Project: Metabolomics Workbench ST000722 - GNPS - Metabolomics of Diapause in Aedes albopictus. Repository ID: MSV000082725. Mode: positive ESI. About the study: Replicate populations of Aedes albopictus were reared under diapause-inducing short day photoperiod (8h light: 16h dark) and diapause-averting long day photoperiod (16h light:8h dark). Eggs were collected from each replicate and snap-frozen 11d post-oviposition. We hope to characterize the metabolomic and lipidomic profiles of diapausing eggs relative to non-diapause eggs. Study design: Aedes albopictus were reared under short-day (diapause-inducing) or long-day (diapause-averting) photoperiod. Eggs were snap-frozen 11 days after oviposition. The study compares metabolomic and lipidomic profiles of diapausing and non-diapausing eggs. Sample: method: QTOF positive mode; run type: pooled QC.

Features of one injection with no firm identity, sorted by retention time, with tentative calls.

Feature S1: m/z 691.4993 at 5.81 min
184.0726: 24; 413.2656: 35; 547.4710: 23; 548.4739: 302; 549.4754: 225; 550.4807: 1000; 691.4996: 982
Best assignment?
Losses from the precursor: C2H8NO4P to 550.4807. Formula candidates: C36H72N2O8P+ (100% of fragment height).

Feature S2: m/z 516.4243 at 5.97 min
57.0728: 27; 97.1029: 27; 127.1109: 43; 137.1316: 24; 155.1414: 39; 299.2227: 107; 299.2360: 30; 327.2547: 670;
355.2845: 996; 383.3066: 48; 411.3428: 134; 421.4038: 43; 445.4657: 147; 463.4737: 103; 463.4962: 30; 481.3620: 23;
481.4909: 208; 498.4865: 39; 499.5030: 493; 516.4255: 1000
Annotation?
Ion formula probably C29H58NO6+.
Fragment ions: 127.1109: C8H15O+; 299.2227: C17H31O4+; 327.2547: C19H35O4+; 355.2845: C21H39O4+; 421.4038: C28H53O2+; 516.4255: precursor

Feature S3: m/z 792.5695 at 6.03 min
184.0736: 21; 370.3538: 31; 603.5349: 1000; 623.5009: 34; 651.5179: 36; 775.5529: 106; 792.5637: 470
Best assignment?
Ion C42H83NO10P+, likely [M+NH4]+ of C42H79O10P; structure open. (p = 0.74).
Fragment ions: 603.5349: C39H71O4+

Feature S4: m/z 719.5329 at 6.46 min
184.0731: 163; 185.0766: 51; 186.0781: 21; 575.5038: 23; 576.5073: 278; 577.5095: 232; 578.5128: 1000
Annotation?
Losses from the precursor: C2H8NO4P to 578.5128. Formula candidates: C38H76N2O8P+ (100% of fragment height).

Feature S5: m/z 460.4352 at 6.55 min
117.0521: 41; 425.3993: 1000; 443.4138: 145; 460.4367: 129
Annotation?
Ion C27H58NO4+, likely [M+NH4]+ of C27H54O4; structure open. Likely class: Glycerolipids. (p = 0.78).
Fragment ions: 425.3993: C27H53O3+; 460.4367: precursor

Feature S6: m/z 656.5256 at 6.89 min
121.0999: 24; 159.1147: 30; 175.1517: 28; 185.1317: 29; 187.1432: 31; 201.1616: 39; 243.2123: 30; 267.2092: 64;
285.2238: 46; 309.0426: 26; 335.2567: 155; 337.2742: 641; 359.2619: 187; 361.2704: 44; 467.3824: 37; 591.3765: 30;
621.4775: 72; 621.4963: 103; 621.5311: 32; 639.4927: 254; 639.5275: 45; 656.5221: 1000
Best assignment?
The ion is C41H70NO5+. Likely class: Glycerolipids. A better scan would help confirm this. (p = 0.96).
Fragment ions: 185.1317: C14H17+; 267.2092: C20H27+; 335.2567: C21H35O3+; 337.2742: C21H37O3+; 359.2619: C26H33N+•; 656.5221: precursor

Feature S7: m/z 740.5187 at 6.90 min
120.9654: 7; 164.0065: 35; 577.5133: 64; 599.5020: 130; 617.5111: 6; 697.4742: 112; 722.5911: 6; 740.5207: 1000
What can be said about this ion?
Likely the lipid PE 34:1 (C39H76NO8P, [M+Na]+). Another ion of the same compound would help confirm this. (p = 0.83).
Fragment ions: 599.5020: C37H68NaO4+; 617.5111: C37H70NaO5+; 697.4742: C37H71NaO8P+; 740.5207: precursor

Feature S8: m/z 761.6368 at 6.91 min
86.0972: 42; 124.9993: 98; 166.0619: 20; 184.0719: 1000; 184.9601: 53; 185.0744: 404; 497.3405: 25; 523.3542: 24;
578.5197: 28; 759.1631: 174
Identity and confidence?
A weak lead: SM 37:2;O2, C42H83N2O6P, [M+NH4]+. What was isolated is the M+1 isotope of that ion. (p = 0.58)

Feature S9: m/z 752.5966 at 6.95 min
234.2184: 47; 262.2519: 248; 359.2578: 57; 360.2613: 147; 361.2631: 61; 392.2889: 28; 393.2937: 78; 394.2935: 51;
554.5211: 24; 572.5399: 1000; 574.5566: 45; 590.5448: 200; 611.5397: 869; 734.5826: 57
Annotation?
Likely the lipid HexCer 36:0;O2 (C42H83NO8, [M+Na]+). (p = 0.72).
Fragment ions: 234.2184: C14H29NNa+; 359.2578: C23H35O3+; 572.5399: C36H71NNaO2+; 574.5566: C38H72NO2+; 590.5448: C36H73NNaO3+

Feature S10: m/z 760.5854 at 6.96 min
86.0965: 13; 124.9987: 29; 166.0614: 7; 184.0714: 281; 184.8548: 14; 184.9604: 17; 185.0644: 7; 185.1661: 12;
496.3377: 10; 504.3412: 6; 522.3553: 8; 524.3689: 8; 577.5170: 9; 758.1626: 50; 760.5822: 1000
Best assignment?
Ion formula probably C42H83NO8P+. This spectrum alone may not be enough to confirm it.

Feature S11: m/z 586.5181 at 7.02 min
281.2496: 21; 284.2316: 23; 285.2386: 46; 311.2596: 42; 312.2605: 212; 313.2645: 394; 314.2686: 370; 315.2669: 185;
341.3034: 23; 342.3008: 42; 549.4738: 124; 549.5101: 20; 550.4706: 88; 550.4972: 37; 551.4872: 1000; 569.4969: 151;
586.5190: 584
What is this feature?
Ion formula probably C38H68NO3+.

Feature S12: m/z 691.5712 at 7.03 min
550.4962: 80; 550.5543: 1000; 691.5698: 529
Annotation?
Losses from the precursor: C2H8NO4P to 550.5543. Formula candidates: C38H80N2O6P+ (94% of fragment height).

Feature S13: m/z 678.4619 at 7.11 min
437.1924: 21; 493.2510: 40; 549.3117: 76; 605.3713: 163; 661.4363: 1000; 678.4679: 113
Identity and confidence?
Losses from the precursor: NH3 to 661.4363. Formula candidates: C44H60N3O3+ (93% of fragment height).

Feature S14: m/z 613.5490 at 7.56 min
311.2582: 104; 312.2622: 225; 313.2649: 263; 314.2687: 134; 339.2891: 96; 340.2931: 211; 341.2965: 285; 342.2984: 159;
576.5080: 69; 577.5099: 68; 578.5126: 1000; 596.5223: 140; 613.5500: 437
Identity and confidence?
Losses from the precursor: NH3 to 596.5223, H2O + NH3 to 578.5126. Formula candidates: C36H73N2O5+ (62% of fragment height). Assuming C36H73N2O5+: assigned ions: 596.5223 C36H70NO5+, 578.5126 C36H68NO4+, 342.2984 C20H40NO3+, 339.2891 C21H39O3+, 314.2687 C18H36NO3+, 313.2649 C21H33N2+, 311.2582 C19H35O3+.

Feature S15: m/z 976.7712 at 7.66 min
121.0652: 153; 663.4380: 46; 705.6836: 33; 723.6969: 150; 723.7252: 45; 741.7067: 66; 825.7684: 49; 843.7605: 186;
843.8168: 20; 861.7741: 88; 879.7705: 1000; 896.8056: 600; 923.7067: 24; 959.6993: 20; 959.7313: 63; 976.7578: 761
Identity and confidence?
Losses from the precursor: HPO3 to 896.8056. Low-mass fragments fit 121.0652 C8H9O+.
